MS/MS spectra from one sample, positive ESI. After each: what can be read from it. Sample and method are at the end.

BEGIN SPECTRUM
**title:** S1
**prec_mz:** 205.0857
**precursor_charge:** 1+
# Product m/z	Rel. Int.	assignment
149.0233	1000	C8H5O3+ (C4H8 lost)
113.9636	347
131.9741	135
57.0704	81	C4H9+
187.1478	51
121.0285	45	C7H5O2+ (C5H8O lost)
END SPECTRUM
[M+H-H2O]+ of C12H14O4, probably Monobutyl phthalate, CCCCOC(=O)c1ccccc1C(=O)O. (p = 0.74). RT 406 s.
Candidates for C12H14O4 [M+H-H2O]+, with the chance of each: 0.74 Monobutyl phthalate, CCCCOC(=O)c1ccccc1C(=O)O; 0.26 other

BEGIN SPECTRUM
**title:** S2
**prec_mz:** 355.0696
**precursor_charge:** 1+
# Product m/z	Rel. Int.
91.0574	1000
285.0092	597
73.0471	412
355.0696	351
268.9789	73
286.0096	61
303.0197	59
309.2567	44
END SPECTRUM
Likely siloxane background ion. (p = 0.95). RT 407 s.

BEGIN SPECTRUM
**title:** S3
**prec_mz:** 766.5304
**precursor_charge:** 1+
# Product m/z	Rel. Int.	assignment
89.0597	1000	C4H9O2+
133.0858	639	C6H13O3+
71.0857	532	C5H11+
247.2066	287	C17H27O+
85.1013	282	C6H13+
291.2312	250	C19H31O2+
87.0443	210	C4H7O2+
57.0704	120	C4H9+
177.1120	86	C8H17O4+
121.0653	82	C8H9O+
END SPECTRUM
Tentatively CCCCCCCCCc1ccc(OCCOCCOCCOCCOCCOCCOCCOCCOCCOCCOCCOCCO)cc1 or a related isomer (C39H72O13, [M+NH4]+). (p = 0.53). RT 409 s.
Candidates for C39H72O13 [M+NH4]+, with the chance of each: 0.34 CCCCCCCCCc1ccc(OCCOCCOCCOCCOCCOCCOCCOCCOCCOCCOCCOCCO)cc1; 0.10 CCCCCCC(C)(C)c1ccc(OCCOCCOCCOCCOCCOCCOCCOCCOCCOCCOCCOCCO)cc1; 0.06 CCC(C)CCC(CC)c1ccc(OCCOCCOCCOCCOCCOCCOCCOCCOCCOCCOCCOCCO)cc1; 0.03 CCCCC(CCCC)c1ccc(OCCOCCOCCOCCOCCOCCOCCOCCOCCOCCOCCOCCO)cc1; 0.47 other

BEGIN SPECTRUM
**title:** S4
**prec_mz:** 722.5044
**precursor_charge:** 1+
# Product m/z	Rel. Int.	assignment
89.0596	1000	C4H9O2+
133.0856	512	C6H13O3+
71.0858	455	C5H11+
87.0440	308	C4H7O2+
291.2313	269	C19H31O2+
247.2048	241	C17H27O+
57.0703	216	C4H9+
85.1014	179	C6H13+
121.0651	174	C8H9O+
149.0959	69	C10H13O+
END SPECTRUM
Tentatively CCCCCCCCCc1ccc(OCCOCCOCCOCCOCCOCCOCCOCCOCCOCCOCCO)cc1 or a related isomer (C37H68O12, [M+NH4]+). Likely class: Phenol ethers. (p = 0.53). RT 409 s.
Candidates for C37H68O12 [M+NH4]+, with the chance of each: 0.37 CCCCCCCCCc1ccc(OCCOCCOCCOCCOCCOCCOCCOCCOCCOCCOCCO)cc1; 0.11 CCCCCCC(C)(C)c1ccc(OCCOCCOCCOCCOCCOCCOCCOCCOCCOCCOCCO)cc1; 0.06 CCC(C)CCC(CC)c1ccc(OCCOCCOCCOCCOCCOCCOCCOCCOCCOCCOCCO)cc1; 0.46 other

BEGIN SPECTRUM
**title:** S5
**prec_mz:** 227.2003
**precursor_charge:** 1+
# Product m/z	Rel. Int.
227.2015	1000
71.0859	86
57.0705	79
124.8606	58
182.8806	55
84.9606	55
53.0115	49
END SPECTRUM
Tentative composition C14H27O2+. RT 409 s.

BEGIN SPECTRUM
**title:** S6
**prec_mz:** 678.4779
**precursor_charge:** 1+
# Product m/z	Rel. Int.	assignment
89.0597	1000	C4H9O2+
133.0858	548	C6H13O3+
71.0856	373	C5H11+
291.2311	265	C19H31O2+
85.1013	254	C6H13+
87.0441	216	C4H7O2+
247.2056	182	C17H27O+
121.0646	141	C8H9O+
177.1122	78	C8H17O4+
57.0703	58	C4H9+
END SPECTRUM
Tentatively CC(C)CCCCCCc1ccc(OCCOCCOCCOCCOCCOCCOCCOCCOCCOCCO)cc1 or a related isomer (C35H64O11, [M+NH4]+). (p = 0.52). RT 410 s.
Candidates for C35H64O11 [M+NH4]+, with the chance of each: 0.29 CCCCCCCCCc1ccc(OCCOCCOCCOCCOCCOCCOCCOCCOCCOCCO)cc1; 0.14 CCCCCCC(C)(C)c1ccc(OCCOCCOCCOCCOCCOCCOCCOCCOCCOCCO)cc1; 0.06 CC(C)C(C)CC(C)(C)c1ccc(OCCOCCOCCOCCOCCOCCOCCOCCOCCOCCO)cc1; 0.03 CC(C)CCCCCCc1ccc(OCCOCCOCCOCCOCCOCCOCCOCCOCCOCCO)cc1; 0.48 other

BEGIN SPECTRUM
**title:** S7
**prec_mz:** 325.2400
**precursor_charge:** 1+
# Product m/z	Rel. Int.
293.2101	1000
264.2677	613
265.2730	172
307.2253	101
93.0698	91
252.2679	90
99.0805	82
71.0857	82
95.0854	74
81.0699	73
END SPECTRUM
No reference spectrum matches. No formula scored well. Fragments with one fitting formula: 99.0805 C6H11O+, 95.0854 C7H11+, 93.0698 C7H9+, 81.0699 C6H9+, 71.0857 C5H11+. RT 411 s.

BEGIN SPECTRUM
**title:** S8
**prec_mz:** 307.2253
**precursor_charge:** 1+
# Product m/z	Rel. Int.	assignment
307.2259	1000	precursor
264.2687	129
81.0700	105	C6H9+
95.0855	62	C7H11+
151.1117	61	C10H15O+
109.1014	52	C8H13+
265.2716	52
121.1012	49	C9H13+
95.0492	46	C6H7O+
275.2019	44
END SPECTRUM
Tentative composition C19H31O3+. (p = 0.79). RT 411 s.
Candidates for C19H30O3 [M+H]+, with the chance of each: 0.11 Oxandrolone, CC12COC(=O)CC1CCC1C2CCC2(C)C1CCC2(C)O; 0.08 CC1(O)CCCC2(C)C1CCC13CC(CCC12)C(C(=O)O)C3; 0.81 other

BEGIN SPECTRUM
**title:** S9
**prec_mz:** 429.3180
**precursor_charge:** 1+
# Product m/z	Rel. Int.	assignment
429.3182	1000	precursor
115.0365	392	C3H8NaO3+
149.0960	192	C10H13O+
337.2707	26	C19H38NaO3+ (C3H8O3 lost)
END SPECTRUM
Ion C22H46NaO6+, likely [M+Na]+ of C22H46O6; structure open. (p = 0.74). RT 411 s.

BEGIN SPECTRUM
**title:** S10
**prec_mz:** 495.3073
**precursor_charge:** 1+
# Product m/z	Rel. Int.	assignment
155.0103	1000	C3H8O5P+
455.3125	504
98.9841	504	H4O4P+
173.0212	187	C3H10O6P+
229.0472	116	C6H14O7P+
95.0856	89	C7H11+
81.0700	72	C6H9+
109.1012	44	C8H13+
END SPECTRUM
A weak lead: LPG O-18:2, C24H47O8P, [M+H]+. (p = 0.53). RT 412 s.

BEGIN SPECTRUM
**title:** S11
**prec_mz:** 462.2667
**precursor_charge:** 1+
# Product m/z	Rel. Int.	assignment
126.0218	1000	C2H8NO3S+
337.2525	775	C24H33O+
462.2681	680	precursor
209.1319	415	C16H17+
319.2412	389	C24H31+
227.1431	317	C16H19O+
208.0635	315	C7H14NO4S+
199.1477	221	C15H19+
159.1165	201	C12H15+
213.1638	181	C16H21+
END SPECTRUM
Tentative composition C26H40NO4S+. (p = 0.64). RT 414 s.

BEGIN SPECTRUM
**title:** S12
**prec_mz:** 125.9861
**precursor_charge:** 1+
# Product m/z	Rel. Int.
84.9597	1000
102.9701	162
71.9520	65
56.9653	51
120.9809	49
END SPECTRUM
Likely calcium adduct ion: CaC3H4NO2+. (p = 0.65). RT 415 s.

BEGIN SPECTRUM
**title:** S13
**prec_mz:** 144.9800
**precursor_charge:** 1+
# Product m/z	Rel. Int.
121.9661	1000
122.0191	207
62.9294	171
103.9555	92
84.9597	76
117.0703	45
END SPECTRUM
Likely inorganic or metal-containing ion. (p = 0.80). RT 416 s.

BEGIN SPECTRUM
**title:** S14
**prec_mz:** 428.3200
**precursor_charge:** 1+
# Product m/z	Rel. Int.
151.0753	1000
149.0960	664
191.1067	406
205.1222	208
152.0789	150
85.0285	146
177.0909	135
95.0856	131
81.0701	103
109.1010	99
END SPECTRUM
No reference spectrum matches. Tentative formulas, best first: C24H46NO3S+ (85% of fragment height). Fragments with one fitting formula: 149.0960 C10H13O+, 109.1010 C8H13+, 95.0856 C7H11+, 85.0285 C4H5O2+, 81.0701 C6H9+. RT 417 s.

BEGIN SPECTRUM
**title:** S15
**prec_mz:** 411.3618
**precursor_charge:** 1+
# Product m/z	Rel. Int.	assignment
149.0962	1000	C10H13O+
109.1015	124	C8H13+
95.0856	115	C7H11+
81.0702	110	C6H9+
121.1016	101	C9H13+
89.0601	98
69.0704	97	C5H9+
401.6586	63
133.1022	61	C10H13+
161.9875	61
END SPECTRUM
Ion C29H47O+, likely [M+H]+ of C29H46O; structure open. (p = 0.79). RT 418 s.
Candidates for C29H46O [M+H]+, with the chance of each: 0.13 CC(C)=CCCC(C)CCCC(C)=CCCC1(C)CCc2cc(C)c(C)c(C)c2O1; 0.07 CC(C)=CCCC(C)=CCCC(C)CCCC1(C)CCc2c(C)cc(C)c(C)c2O1 (in silico); 0.80 other

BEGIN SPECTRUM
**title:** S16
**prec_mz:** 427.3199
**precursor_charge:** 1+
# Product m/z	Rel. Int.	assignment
151.0752	1000	C9H11O2+
85.0285	809	C4H5O2+
149.0962	739	C10H13O+
191.1066	411	C12H15O2+
95.0855	228	C7H11+
81.0699	201	C6H9+
205.1223	201	C13H17O2+
135.1169	175	C10H15+
60.0812	137
107.0855	134	C8H11+
END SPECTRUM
Ion C28H43O3+, likely [M+H]+ of C28H42O3; structure open. (p = 0.81). RT 418 s.

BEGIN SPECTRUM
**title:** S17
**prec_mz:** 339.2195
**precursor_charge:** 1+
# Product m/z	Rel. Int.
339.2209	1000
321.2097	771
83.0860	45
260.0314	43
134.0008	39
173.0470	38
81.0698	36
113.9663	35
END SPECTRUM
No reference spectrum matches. Tentative formulas, best first: C18H32N2O2P+ (66% of fragment height). Neutral losses: H2O to 321.2097. Fragments with one fitting formula: 83.0860 C6H11+. RT 419 s.

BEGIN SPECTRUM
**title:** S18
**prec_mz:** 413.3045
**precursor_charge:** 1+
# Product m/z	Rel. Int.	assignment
271.2050	1000	C19H27O+
253.1949	397	C19H25+
161.1324	280	C12H17+
95.0855	180	C7H11+
109.1011	133	C8H13+
201.1639	131	C15H21+
345.2376	123
135.1169	120	C10H15+
413.3012	108	precursor
107.0856	96	C8H11+
END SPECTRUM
Ion C27H41O3+, likely [M+H]+ of C27H40O3; structure open. (p = 0.83). RT 420 s.
Candidates for C27H40O3 [M+H]+, with the chance of each: 0.10 C=C1CCC2(OC1)OC1CC3C4CC=C5CCCC(O)C5(C)C4CCC3(C)C1C2C; 0.05 C=C1CCC2(OC1)OC1CC3C4CCC5CC(=O)CCC5(C)C4CCC3(C)C1C2C (in silico); 0.85 other

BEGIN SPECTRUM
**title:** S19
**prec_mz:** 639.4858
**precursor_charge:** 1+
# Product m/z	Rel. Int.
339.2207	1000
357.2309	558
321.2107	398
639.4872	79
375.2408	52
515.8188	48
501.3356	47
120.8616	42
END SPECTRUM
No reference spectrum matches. Tentative formulas, best first: C34H73O6P2+ (76% of fragment height). RT 420 s.

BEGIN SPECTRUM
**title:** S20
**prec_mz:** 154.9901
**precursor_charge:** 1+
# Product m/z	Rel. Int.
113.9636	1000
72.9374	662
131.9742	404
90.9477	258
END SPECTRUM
Likely inorganic or metal-containing ion. (p = 0.80). RT 423 s.

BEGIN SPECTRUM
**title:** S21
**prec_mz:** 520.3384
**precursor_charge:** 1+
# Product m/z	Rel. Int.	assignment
479.3127	1000	C24H48O7P+ (C2H3N lost)
480.3154	123
148.0038	101
END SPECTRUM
Tentative composition C26H51NO7P+. A better scan would help confirm this. (p = 0.86). RT 423 s.

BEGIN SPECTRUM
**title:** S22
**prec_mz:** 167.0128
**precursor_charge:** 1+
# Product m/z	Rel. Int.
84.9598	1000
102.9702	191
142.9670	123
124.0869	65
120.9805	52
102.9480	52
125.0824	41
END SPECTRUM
Likely inorganic or metal-containing ion. (p = 0.80). RT 424 s.

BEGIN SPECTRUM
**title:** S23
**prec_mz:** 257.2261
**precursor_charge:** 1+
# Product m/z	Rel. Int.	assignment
257.2262	1000	precursor
140.0683	210
95.0855	166	C7H11+
147.1168	155	C11H15+
121.1012	83	C9H13+
109.1009	82	C8H13+
107.0855	80	C8H11+
161.1322	74	C12H17+ (C7H12 lost)
187.1484	73	C14H19+ (C5H10 lost)
173.1322	72	C13H17+ (C6H12 lost)
END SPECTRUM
Composition C19H29+; not identified further. (p = 1.00). RT 428 s.
Candidates, with the chance of each: 0.30 Androstane-3,17-diol, CC12CCC3C(CCC4CC(O)CCC43C)C1CCC2O as [M+H-2H2O]+; 0.11 Androstenol, CC12C=CCC1C1CCC3CC(O)CCC3(C)C1CC2 as [M+H-H2O]+; 0.09 CC12CCCC=C1CCC1C2CCC2(C)C(O)CCC12 as [M+H-H2O]+; 0.04 CC12CCCCC1=CCC1C2=CCC2(C)CCCC12 as [M+H]+; 0.46 other

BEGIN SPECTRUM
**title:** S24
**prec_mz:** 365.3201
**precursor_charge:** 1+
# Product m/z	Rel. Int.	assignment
365.3196	1000	precursor
95.0857	319	C7H11+
149.1327	221	C11H17+
159.1169	187	C12H15+
109.1012	179	C8H13+
215.1790	164	C16H23+
163.1477	157	C12H19+
147.1162	155	C11H15+
175.1485	151	C13H19+
201.1643	146	C15H21+
END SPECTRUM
Tentative composition C27H41+. (p = 0.88). RT 428 s.

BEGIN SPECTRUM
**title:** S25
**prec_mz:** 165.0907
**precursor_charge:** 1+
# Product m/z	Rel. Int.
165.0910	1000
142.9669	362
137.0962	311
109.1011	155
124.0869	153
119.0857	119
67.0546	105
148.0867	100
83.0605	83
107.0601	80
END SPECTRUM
Composition C10H13O2+; not identified further. RT 429 s.

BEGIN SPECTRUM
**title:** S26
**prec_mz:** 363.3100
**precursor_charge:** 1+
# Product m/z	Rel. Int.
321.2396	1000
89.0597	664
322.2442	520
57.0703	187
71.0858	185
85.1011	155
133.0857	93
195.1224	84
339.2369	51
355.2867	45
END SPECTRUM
Composition C20H43O5+; not identified further. Some main peaks are unassigned, so the spectrum may be mixed. RT 430 s.

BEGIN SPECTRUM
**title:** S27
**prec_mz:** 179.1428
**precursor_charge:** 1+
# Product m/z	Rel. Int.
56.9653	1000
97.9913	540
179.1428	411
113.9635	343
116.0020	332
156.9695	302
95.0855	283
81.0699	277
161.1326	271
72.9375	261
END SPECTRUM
Composition C12H19O+; not identified further. Some main peaks are unassigned, so the spectrum may be mixed. RT 432 s.

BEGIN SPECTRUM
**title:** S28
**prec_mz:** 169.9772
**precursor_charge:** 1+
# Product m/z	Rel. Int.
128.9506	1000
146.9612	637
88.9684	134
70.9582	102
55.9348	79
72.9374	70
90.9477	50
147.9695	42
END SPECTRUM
Likely inorganic or metal-containing ion. (p = 0.80). RT 432 s.

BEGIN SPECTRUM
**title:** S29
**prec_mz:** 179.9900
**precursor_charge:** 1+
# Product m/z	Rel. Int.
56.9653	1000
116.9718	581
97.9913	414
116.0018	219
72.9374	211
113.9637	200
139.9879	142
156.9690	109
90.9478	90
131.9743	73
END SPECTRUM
Likely inorganic or metal-containing ion. (p = 0.80). RT 433 s.

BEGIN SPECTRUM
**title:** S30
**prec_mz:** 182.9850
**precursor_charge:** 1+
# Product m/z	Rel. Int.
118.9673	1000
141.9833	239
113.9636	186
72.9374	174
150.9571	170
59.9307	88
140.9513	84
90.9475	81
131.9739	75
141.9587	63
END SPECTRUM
Likely inorganic or metal-containing ion. (p = 0.80). RT 434 s.

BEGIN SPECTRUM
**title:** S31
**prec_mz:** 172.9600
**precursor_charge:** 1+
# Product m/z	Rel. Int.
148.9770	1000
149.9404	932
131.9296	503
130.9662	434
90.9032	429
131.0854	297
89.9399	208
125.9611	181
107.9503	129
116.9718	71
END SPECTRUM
Likely inorganic or metal-containing ion. (p = 0.80). RT 434 s.

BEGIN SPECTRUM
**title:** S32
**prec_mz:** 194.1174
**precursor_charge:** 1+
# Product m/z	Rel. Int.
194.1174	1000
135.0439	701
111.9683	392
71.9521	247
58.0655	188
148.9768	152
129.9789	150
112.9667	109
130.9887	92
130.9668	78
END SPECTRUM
Tentatively (4-carboxyphenyl)methyl-trimethylazanium, C[N+](C)(C)Cc1ccc(C(=O)O)cc1 (C11H16NO2, [M]+). RT 435 s.

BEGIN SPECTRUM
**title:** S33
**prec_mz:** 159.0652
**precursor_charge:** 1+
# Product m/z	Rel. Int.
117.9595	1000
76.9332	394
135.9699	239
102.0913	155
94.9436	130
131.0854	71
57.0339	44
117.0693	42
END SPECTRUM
Likely inorganic or metal-containing ion. A better scan would help confirm this. (p = 0.78). RT 436 s.

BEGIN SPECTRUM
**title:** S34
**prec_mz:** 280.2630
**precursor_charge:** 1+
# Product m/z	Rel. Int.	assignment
95.0855	1000	C7H11+
81.0700	971	C6H9+
263.2364	899	C18H31O+ (NH3 lost)
280.2629	792	precursor
245.2263	732	C18H29+ (H2O + NH3 lost)
109.1012	688	C8H13+
83.0856	606	C6H11+
69.0702	526	C5H9+
97.1011	479	C7H13+
67.0545	398	C5H7+
END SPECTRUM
A weak lead: FA 18:2 amide, C18H33NO, [M+H]+. (p = 0.55). RT 438 s.

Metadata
Organism: Mus musculus
Acquired on: Q Exactive
This injection: treatment: MV; strain: C57BL/6N; sleep: ad libitum; method: C18 reverse phase, positive mode, Q Exactive; extract: methanol-water (1:1); latitude and longitude as deposited: 42.06 N, 87.67 W; material: stool; time: necropsy
Dataset: ONR Primary - Stool
Keywords: sleep, GNPS, ONR, Stool, Metabolomics
Accession: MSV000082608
